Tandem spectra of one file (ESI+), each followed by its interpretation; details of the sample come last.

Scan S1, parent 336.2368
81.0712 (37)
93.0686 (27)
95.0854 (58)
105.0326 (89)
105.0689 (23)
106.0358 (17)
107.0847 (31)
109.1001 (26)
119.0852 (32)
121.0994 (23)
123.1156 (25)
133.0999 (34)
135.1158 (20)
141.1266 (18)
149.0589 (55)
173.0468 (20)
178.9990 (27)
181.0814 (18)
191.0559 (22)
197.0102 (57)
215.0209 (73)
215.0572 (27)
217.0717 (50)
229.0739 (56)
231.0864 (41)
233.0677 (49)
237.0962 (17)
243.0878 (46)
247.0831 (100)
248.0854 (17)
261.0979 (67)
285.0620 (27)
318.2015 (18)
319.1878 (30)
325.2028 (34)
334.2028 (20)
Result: Tentative composition C16H34NO6+. The call may need more than this one scan. Much of the strong signal is not assigned to this ion. Retention 372 s.

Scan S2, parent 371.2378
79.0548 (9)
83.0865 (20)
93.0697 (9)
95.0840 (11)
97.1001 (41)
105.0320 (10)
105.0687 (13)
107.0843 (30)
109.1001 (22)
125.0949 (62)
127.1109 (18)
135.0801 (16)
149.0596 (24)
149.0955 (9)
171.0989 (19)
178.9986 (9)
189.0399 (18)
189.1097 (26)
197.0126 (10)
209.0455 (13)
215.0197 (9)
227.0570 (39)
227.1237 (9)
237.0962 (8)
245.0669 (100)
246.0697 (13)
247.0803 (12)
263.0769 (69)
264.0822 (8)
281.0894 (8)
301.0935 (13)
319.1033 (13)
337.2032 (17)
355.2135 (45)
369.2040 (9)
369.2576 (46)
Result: Small ions: 97.1001 C7H13+, 83.0865 C6H11+. Retention 369 s.

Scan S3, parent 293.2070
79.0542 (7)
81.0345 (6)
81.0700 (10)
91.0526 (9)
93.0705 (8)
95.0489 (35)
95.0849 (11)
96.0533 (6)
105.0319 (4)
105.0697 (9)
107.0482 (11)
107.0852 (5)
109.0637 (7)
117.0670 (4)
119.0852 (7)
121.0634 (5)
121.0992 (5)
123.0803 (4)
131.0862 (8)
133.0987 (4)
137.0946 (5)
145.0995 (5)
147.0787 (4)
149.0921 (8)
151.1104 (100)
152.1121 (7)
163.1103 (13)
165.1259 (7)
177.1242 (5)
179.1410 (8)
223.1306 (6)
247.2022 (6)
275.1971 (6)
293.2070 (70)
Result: Tentative composition C16H30NaO3+. A better scan would help confirm this. Retention 372 s.
Peaks:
79.0542 C6H7+
81.0345 C5H5O+
81.0700 C6H9+
93.0705 C7H9+
95.0489 C6H7O+
105.0697 C8H9+
123.0803 C8H11O+
131.0862 C10H11+
147.0787 C8H12NaO+
149.0921 C8H14NaO+
163.1103 C9H16NaO+
177.1242 C10H18NaO+
179.1410 C10H20NaO+
223.1306 C11H20NaO3+ (loss of C5H10)
247.2022 C15H28NaO+ (loss of CH2O2)
275.1971 C16H28NaO2+ (loss of H2O)
293.2070 C16H30NaO3+ precursor

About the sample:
Organism or sample type: Homo sapiens
Mass spectrometer: impact
This injection: extract: methanol-water (1:1); material: feces; method: C18 reverse phase, positive ESI, Bruker Maxis Impact; clinical group: healthy
Project: SEED Grants - - Fecal
MassIVE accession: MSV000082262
